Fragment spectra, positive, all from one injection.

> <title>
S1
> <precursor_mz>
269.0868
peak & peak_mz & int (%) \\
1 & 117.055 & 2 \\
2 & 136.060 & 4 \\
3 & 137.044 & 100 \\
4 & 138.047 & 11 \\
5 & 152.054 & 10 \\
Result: Likely Inosine, O=c1nc[nH]c2c1ncn2C1OC(CO)C(O)C1O (C10H12N4O5, [M+H]+). Likely class: Purine nucleosides. (p = 0.88). It comes off at 0.8 min.
Annotated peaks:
m/z 152.054 C4H10NO5+
m/z 137.044 C5H5N4O+ from *n1cnc2c(=O)nc[nH]c21
Ranked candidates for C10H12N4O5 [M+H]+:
Inosine, O=c1nc[nH]c2c1ncn2C1OC(CO)C(O)C1O, p=0.88
none of these, p=0.12

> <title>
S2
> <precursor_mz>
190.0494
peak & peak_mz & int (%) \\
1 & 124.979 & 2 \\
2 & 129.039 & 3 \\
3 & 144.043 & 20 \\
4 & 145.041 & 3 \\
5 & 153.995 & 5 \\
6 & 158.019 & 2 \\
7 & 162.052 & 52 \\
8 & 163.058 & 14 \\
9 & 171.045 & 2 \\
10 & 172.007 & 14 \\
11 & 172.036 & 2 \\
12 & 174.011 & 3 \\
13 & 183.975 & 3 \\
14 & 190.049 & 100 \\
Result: Ion formula C10H8NO3+; adduct and structure open. This scan alone may not settle the call. It comes off at 2.3 min.

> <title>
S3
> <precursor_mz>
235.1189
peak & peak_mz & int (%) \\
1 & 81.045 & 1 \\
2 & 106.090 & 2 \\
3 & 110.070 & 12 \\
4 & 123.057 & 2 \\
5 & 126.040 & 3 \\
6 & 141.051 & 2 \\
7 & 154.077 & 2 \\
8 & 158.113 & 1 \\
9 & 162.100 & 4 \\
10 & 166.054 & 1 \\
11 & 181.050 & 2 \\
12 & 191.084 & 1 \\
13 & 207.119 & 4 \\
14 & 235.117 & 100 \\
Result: [M+H]+ of C11H14N4O2; best candidate, uncertain: Cyclo(his-pro), O=C1C(Cc2cnc[nH]2)N=C(O)C2CCCN12. It comes off at 0.6 min.

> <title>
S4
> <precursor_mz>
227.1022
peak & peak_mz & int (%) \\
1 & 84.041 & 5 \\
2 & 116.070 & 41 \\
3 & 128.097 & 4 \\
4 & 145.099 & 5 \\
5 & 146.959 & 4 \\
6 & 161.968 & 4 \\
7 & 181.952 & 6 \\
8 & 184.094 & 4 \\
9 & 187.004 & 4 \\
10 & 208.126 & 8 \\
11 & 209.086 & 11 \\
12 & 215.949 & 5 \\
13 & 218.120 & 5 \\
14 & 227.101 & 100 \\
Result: C10H15N2O4+; most likely C10H14N2O4 as [M+H]+. No structure assigned. It comes off at 1.2 min.

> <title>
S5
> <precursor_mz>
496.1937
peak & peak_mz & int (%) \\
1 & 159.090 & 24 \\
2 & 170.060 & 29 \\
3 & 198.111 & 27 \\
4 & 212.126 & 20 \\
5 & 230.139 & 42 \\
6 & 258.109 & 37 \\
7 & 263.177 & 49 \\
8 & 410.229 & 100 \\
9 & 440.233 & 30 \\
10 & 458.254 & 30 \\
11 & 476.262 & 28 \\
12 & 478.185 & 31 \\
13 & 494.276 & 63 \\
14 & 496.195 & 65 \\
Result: No formula scored well. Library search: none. It comes off at 2.2 min.

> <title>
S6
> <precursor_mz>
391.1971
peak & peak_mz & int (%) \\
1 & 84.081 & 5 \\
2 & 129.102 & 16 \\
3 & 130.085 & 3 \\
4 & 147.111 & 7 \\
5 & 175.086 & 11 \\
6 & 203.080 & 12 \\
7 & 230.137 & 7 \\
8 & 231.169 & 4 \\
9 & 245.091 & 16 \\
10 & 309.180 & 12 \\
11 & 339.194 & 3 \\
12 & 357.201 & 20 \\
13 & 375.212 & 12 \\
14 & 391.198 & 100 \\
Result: C19H27N4O5+; most likely C19H26N4O5 as [M+H]+. No structure assigned. (p = 0.78). It comes off at 2.1 min.
Annotated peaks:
m/z 391.198 precursor
m/z 309.180 C16H25N2O4+ (C3H2N2O lost)
m/z 245.091 C13H13N2O3+
m/z 231.169 C11H23N2O3+
m/z 230.137 C11H20NO4+
m/z 203.080 C11H11N2O2+
m/z 175.086 C10H11N2O+
m/z 147.111 C6H15N2O2+
m/z 130.085 C6H12NO2+
m/z 129.102 C6H13N2O+
m/z 84.081 C5H10N+
Ranked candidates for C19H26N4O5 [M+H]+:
NCCCCC(NC(=O)CC1NC(=O)C(Cc2ccccc2)NC1=O)C(=O)O (in silico), p=0.15
none of these, p=0.85

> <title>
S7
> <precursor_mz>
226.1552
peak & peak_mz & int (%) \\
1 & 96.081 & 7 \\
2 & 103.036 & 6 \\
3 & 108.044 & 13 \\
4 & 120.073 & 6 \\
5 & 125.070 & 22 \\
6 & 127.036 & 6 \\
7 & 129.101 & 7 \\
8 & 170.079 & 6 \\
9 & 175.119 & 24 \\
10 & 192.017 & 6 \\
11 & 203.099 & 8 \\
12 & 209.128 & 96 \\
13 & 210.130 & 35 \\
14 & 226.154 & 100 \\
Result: C11H20N3O2+; most likely C11H19N3O2 as [M+H]+. No structure assigned. Likely class: Carboxylic acids and derivatives. This scan alone may not settle the call. (p = 0.91). It comes off at 0.8 min.
Annotated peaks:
m/z 226.154 precursor
m/z 209.128 C11H17N2O2+ (NH3 lost)
m/z 129.101 C6H13N2O+ (C5H7NO lost)
m/z 125.070 C6H9N2O+
m/z 108.044 C6H6NO+
m/z 96.081 C6H10N+
Ranked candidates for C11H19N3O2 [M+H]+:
NCCCCC1NC(=O)C2CCCN2C1=O, p=0.36
none of these, p=0.64

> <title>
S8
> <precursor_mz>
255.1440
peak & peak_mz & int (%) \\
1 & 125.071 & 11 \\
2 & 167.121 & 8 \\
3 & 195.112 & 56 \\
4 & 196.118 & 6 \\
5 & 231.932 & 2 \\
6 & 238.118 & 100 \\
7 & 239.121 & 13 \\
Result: C11H19N4O3+; most likely C11H18N4O3 as [M+H]+. No structure assigned. (p = 0.78). It comes off at 1.6 min.
Annotated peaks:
m/z 238.118 C11H16N3O3+ (NH3 lost)
m/z 195.112 C10H15N2O2+ (CH4N2O lost)
m/z 125.071 C6H9N2O+
Ranked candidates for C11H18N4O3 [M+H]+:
NC(=O)NCCCC1NC(=O)C2CCCN2C1=O (in silico), p=0.22
none of these, p=0.78

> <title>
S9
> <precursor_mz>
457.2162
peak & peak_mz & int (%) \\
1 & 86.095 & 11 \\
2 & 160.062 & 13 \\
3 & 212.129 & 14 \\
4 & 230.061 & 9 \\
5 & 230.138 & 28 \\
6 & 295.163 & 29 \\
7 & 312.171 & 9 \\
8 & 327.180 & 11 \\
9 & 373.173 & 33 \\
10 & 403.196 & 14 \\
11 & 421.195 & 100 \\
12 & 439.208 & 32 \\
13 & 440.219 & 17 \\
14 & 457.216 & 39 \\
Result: C21H33N2O9+; most likely C21H32N2O9 as [M+H]+. No structure assigned. Likely class: Carboxylic acids and derivatives. This scan alone may not settle the call. (p = 0.80). It comes off at 2.3 min.
Annotated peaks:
m/z 457.216 precursor
m/z 439.208 C21H31N2O8+ (H2O lost)
m/z 421.195 C21H29N2O7+ (2 H2O lost)
m/z 403.196 C19H31O9+ (C2H2N2 lost)
m/z 373.173 C20H25N2O5+ (CH8O4 lost)
m/z 327.180 C17H27O6+
m/z 295.163 C15H23N2O4+
m/z 230.138 C11H20NO4+
m/z 86.095 C5H12N+

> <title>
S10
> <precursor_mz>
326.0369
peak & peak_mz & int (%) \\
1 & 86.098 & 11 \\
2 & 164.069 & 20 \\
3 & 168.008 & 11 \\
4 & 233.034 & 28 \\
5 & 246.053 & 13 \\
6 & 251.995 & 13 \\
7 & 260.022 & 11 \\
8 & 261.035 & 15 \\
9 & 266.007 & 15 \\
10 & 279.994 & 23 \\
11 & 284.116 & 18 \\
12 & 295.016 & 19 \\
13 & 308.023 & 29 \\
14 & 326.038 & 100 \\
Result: [M+H]+ of C11H11N5O3S2; best candidate, uncertain: Urothion, CSc1c(C(O)CO)sc2nc3nc(N)[nH]c(=O)c3nc12. It comes off at 2.3 min.

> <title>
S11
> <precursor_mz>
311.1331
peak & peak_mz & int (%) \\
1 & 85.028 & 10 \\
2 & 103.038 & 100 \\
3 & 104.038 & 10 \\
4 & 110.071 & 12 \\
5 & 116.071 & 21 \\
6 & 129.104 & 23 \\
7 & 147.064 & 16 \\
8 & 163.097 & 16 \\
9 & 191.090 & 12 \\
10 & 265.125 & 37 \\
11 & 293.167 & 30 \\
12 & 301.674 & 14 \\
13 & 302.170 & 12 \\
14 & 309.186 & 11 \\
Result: Losses from the precursor: CH2O2 to 265.125. Small ions: 116.071 C5H10NO2+, 103.038 C4H7O3+, 85.028 C4H5O2+. No formula scored well. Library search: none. It comes off at 2.4 min.

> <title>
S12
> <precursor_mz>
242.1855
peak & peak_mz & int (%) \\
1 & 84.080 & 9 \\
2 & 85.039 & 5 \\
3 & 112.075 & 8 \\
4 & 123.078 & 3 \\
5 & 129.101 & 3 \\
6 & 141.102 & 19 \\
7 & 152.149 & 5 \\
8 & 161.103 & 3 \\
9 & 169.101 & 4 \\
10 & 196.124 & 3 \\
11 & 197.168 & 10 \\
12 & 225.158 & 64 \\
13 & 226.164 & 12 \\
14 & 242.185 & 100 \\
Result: C12H24N3O2+; most likely C12H23N3O2 as [M+H]+. No structure assigned. (p = 0.71). It comes off at 2.0 min.
Annotated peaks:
m/z 242.185 precursor
m/z 225.158 C12H21N2O2+ (NH3 lost)
m/z 141.102 C7H13N2O+
m/z 129.101 C6H13N2O+
m/z 112.075 C6H10NO+
m/z 85.039 C3H5N2O+
m/z 84.080 C5H10N+
Ranked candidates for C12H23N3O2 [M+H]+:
3-(4-aminobutyl)-6-(2-methylpropyl)piperazine-2,5-dione, CC(C)CC1NC(=O)C(CCCCN)NC1=O, p=0.40
3-(4-aminobutyl)-6-[(2S)-butan-2-yl]piperazine-2,5-dione, CCC(C)C1NC(=O)C(CCCCN)NC1=O (in silico), p=0.10
none of these, p=0.50

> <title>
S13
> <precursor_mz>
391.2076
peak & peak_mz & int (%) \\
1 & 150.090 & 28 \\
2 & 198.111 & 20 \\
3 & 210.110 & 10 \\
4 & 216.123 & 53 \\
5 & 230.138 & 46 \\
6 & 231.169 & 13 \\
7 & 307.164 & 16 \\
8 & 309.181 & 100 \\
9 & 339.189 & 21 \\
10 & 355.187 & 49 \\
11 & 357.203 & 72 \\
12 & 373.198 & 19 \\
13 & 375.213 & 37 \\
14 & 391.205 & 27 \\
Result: C17H31N2O8+; most likely C17H30N2O8 as [M+H]+. No structure assigned. Likely class: Carboxylic acids and derivatives. (p = 0.79). It comes off at 2.4 min.
Annotated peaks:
m/z 391.205 precursor
m/z 355.187 C17H27N2O6+ (2 H2O lost)
m/z 309.181 C16H25N2O4+ (CH6O4 lost)
m/z 307.164 C16H23N2O4+ (CH8O4 lost)
m/z 231.169 C11H23N2O3+
m/z 230.138 C11H20NO4+
m/z 216.123 C10H18NO4+
m/z 210.110 C11H16NO3+
m/z 198.111 C10H16NO3+
m/z 150.090 C9H12NO+

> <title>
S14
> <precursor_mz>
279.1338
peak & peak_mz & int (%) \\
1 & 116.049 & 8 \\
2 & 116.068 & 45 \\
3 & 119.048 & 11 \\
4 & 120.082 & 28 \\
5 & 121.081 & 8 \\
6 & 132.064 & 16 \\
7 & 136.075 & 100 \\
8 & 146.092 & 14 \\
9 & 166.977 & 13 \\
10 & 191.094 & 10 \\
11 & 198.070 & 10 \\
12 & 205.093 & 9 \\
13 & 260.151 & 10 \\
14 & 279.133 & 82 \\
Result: Likely tyrosyl-proline, NC(Cc1ccc(O)cc1)C(=O)N1CCCC1C(=O)O or a close isomer (C14H18N2O4, [M+H]+). Likely class: Carboxylic acids and derivatives. (p = 0.74). It comes off at 2.0 min.
Annotated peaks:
m/z 279.133 precursor
m/z 136.075 C8H10NO+
m/z 132.064 C5H10NO3+
m/z 119.048 C8H7O+
m/z 116.049 C8H6N+
Ranked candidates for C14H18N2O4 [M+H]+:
tyrosyl-proline, NC(Cc1ccc(O)cc1)C(=O)N1CCCC1C(=O)O, p=0.34
none of these, p=0.66

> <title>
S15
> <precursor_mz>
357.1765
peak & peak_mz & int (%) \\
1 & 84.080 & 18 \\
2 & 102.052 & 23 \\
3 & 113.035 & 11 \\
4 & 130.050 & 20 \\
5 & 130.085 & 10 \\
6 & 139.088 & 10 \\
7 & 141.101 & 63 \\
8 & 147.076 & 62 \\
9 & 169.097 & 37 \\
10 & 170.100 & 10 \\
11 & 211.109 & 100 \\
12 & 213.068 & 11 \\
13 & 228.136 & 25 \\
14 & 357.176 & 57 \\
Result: C15H25N4O6+; most likely C15H24N4O6 as [M+H]+. No structure assigned. Likely class: Carboxylic acids and derivatives. This scan alone may not settle the call. (p = 0.92). It comes off at 2.1 min.
Annotated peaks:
m/z 357.176 precursor
m/z 169.097 C8H13N2O2+
m/z 147.076 C5H11N2O3+
m/z 141.101 C7H13N2O+
m/z 130.050 C5H8NO3+
m/z 113.035 C4H5N2O2+
m/z 84.080 C5H10N+
Ranked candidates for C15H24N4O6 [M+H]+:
CC(C)CC1NC(=O)C(CC(=O)NC(CCC(N)=O)C(=O)O)NC1=O (in silico), p=0.11
none of these, p=0.89

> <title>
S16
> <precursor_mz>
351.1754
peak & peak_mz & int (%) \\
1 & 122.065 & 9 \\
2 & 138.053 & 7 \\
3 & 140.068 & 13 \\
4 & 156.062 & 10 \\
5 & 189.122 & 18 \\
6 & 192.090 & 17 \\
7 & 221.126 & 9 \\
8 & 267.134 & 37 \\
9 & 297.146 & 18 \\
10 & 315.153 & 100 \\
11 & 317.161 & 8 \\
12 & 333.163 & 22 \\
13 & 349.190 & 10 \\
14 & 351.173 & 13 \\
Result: Losses from the precursor: H2O to 333.163, 2 H2O to 315.153, C6H10O5 to 189.122. No formula scored well. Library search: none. It comes off at 1.7 min.

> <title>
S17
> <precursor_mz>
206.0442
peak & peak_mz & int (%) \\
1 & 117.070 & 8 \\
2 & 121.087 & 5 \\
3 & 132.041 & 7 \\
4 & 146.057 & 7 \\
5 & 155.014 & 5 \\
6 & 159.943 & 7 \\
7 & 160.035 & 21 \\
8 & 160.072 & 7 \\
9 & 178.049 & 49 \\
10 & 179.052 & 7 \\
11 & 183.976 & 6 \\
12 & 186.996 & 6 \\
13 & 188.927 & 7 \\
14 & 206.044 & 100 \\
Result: C10H8NO4+; most likely C10H7NO4 as [M+H]+. No structure assigned. It comes off at 2.2 min.

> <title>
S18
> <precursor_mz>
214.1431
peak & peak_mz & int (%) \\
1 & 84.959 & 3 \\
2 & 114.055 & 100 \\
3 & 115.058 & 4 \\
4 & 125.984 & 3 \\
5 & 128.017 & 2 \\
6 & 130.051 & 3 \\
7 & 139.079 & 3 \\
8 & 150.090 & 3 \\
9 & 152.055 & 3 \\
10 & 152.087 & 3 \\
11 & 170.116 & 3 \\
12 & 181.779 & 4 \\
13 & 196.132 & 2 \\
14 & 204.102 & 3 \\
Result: C11H20NO3+; most likely C11H19NO3 as [M+H]+. No structure assigned. This scan alone may not settle the call. (p = 0.73). It comes off at 2.3 min.
Annotated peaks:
m/z 114.055 C5H8NO2+

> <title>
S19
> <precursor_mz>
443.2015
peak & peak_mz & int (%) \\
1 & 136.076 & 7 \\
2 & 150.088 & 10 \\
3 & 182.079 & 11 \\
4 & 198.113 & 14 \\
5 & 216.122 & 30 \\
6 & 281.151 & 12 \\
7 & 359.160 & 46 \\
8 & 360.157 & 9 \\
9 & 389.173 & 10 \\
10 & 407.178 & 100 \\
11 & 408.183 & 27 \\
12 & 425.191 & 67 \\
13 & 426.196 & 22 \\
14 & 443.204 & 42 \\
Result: C20H31N2O9+; most likely C20H30N2O9 as [M+H]+. No structure assigned. (p = 0.77). It comes off at 1.9 min.
Annotated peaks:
m/z 443.204 precursor
m/z 425.191 C20H29N2O8+ (H2O lost)
m/z 407.178 C20H27N2O7+ (2 H2O lost)
m/z 359.160 C19H23N2O5+ (CH8O4 lost)
m/z 281.151 C19H21O2+
m/z 216.122 C10H18NO4+
m/z 198.113 C10H16NO3+
m/z 182.079 C9H12NO3+
m/z 136.076 C8H10NO+
Ranked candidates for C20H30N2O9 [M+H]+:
CC(C)C(NCC1(O)OCC(O)C(O)C1O)C(=O)NC(Cc1ccc(O)cc1)C(=O)O, p=0.17
CC(C)C(NCC(=O)C(O)C(O)C(O)CO)C(=O)NC(Cc1ccc(O)cc1)C(=O)O (in silico), p=0.08
none of these, p=0.75

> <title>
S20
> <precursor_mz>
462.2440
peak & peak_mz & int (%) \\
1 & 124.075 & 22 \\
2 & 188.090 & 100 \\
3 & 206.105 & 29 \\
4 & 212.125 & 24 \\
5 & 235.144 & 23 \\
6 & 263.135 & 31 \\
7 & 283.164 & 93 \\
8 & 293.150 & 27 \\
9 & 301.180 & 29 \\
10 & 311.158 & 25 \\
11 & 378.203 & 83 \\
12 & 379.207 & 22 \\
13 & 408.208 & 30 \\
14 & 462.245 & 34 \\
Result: C20H36N3O9+; most likely C20H35N3O9 as [M+H]+. No structure assigned. (p = 0.82). It comes off at 2.4 min.
Annotated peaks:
m/z 462.245 precursor
m/z 378.203 C19H28N3O5+ (CH8O4 lost)
m/z 311.158 C15H23N2O5+
m/z 301.180 C19H25O3+
m/z 283.164 C14H23N2O4+
m/z 235.144 C13H19N2O2+
m/z 188.090 C8H14NO4+
m/z 124.075 C7H10NO+
Ranked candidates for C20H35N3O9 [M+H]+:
CC(C)CC(NC(=O)C(C)NCC(=O)C(O)C(O)C(O)CO)C(=O)N1CCCC1C(=O)O (in silico), p=0.11
CCC(C)C(NC(=O)C(C)NCC(=O)C(O)C(O)C(O)CO)C(=O)N1CCCC1C(=O)O (in silico), p=0.04
none of these, p=0.85

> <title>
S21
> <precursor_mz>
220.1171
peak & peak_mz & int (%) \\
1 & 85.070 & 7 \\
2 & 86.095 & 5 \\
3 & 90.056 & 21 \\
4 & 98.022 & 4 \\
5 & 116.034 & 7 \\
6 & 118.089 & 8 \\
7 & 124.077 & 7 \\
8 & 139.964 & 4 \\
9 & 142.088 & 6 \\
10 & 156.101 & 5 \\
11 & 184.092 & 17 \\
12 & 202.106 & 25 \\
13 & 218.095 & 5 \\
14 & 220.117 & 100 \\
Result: Ion formula C9H18NO5+; adduct and structure open. This scan alone may not settle the call. It comes off at 1.4 min.

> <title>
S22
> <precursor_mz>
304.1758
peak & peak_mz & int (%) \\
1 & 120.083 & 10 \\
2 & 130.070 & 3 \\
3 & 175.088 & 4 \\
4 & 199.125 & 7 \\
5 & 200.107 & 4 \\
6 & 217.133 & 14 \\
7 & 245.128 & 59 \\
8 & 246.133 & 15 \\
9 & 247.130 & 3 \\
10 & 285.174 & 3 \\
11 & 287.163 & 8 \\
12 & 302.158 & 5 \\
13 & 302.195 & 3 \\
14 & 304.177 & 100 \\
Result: Ion formula C14H26NO6+; adduct and structure open. This scan alone may not settle the call. It comes off at 2.2 min.

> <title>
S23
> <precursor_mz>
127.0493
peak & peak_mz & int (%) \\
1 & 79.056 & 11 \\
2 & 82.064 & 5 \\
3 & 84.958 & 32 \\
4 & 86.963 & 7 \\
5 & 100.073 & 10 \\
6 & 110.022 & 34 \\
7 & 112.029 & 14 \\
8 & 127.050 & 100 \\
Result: C5H7N2O2+; most likely C5H6N2O2 as [M+H]+. No structure assigned. It comes off at 0.7 min.

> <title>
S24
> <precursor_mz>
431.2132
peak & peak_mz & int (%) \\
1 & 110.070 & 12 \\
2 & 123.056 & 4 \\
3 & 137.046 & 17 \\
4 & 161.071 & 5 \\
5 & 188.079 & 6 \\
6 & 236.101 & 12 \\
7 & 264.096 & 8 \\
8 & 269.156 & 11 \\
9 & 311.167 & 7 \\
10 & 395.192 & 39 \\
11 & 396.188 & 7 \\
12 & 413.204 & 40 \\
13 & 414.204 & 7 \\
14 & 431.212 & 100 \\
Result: Losses from the precursor: 2 H2O to 395.192. No formula scored well. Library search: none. It comes off at 1.0 min.

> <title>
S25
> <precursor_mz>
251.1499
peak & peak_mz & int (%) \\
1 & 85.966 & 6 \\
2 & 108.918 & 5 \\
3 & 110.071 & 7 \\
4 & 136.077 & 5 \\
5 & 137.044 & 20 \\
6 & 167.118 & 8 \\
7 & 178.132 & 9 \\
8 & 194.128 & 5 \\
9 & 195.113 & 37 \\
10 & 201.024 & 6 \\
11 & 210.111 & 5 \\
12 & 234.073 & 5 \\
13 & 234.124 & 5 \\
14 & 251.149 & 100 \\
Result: Losses from the precursor: NH3 to 234.124. Tentative formulas, best first: C12H19N4O2+, score 0.86. If right, neutral C12H18N4O2, [M+H]+. Assuming C12H19N4O2+: assigned ions: 234.124 C12H16N3O2+, 195.113 C10H15N2O2+, 194.128 C10H16N3O+, 178.132 C10H16N3+, 167.118 C9H15N2O+, 137.044 C5H5N4O+, 110.071 C5H8N3+. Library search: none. It comes off at 0.9 min.

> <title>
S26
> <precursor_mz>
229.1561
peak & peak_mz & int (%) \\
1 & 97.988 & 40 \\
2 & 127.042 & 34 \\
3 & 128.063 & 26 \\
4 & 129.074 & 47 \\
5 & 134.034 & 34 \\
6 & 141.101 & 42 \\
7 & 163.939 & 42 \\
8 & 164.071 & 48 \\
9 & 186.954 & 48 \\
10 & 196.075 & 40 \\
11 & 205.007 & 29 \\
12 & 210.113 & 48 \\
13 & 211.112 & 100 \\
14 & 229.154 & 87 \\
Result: Ion formula C11H21N2O3+; adduct and structure open. This scan alone may not settle the call. Some main peaks are unassigned, so the spectrum may be mixed. It comes off at 1.6 min.

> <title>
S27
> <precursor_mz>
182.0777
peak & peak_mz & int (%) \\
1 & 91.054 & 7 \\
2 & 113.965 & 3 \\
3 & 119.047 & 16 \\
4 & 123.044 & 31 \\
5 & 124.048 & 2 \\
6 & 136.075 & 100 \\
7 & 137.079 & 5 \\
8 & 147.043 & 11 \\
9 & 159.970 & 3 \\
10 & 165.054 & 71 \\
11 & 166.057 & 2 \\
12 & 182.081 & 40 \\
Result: Best ion formula, uncertain: C7H13NNaO3+. This scan alone may not settle the call. It comes off at 0.5 min.

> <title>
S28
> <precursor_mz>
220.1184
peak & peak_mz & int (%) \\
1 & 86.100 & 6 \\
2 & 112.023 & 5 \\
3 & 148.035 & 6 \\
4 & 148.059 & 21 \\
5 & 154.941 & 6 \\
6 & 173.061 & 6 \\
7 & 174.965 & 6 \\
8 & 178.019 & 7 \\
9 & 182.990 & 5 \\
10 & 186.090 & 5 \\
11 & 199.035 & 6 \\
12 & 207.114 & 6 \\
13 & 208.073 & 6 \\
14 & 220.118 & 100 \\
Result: Ion formula C10H14N5O+; adduct and structure open. This scan alone may not settle the call. It comes off at 0.7 min.

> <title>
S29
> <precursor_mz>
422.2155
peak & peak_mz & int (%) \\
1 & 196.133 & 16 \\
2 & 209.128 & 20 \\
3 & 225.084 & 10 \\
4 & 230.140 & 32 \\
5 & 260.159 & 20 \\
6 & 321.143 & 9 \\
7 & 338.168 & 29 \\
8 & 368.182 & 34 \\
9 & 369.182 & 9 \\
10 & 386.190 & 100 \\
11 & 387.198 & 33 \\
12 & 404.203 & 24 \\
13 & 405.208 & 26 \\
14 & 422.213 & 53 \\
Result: Best ion formula, uncertain: C17H32N3O9+. (p = 0.59). It comes off at 0.7 min.
Annotated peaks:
m/z 422.213 precursor
m/z 404.203 C17H30N3O8+ (H2O lost)
m/z 386.190 C17H28N3O7+ (2 H2O lost)
m/z 368.182 C17H26N3O6+ (3 H2O lost)
m/z 338.168 C16H24N3O5+ (CH8O4 lost)
m/z 321.143 C16H21N2O5+
m/z 260.159 C11H22N3O4+
m/z 225.084 C10H13N2O4+
m/z 209.128 C11H17N2O2+
m/z 196.133 C11H18NO2+
Ranked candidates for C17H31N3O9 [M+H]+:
CC(C)CC(NCC(=O)C(O)C(O)C(O)CO)C(=O)NC(CCC(N)=O)C(=O)O (in silico), p=0.07
CCC(C)C(NCC(=O)C(O)C(O)C(O)CO)C(=O)NC(CCC(N)=O)C(=O)O (in silico), p=0.03
none of these, p=0.90

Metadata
Species: Homo sapiens
Mass spectrometer: maXis
Study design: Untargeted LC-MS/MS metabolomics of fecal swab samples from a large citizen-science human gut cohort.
Material: feces
Clinical group: unhealthy (not otherwise specified)
Extract: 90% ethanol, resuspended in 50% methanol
Project: AmericanGut3K dataset
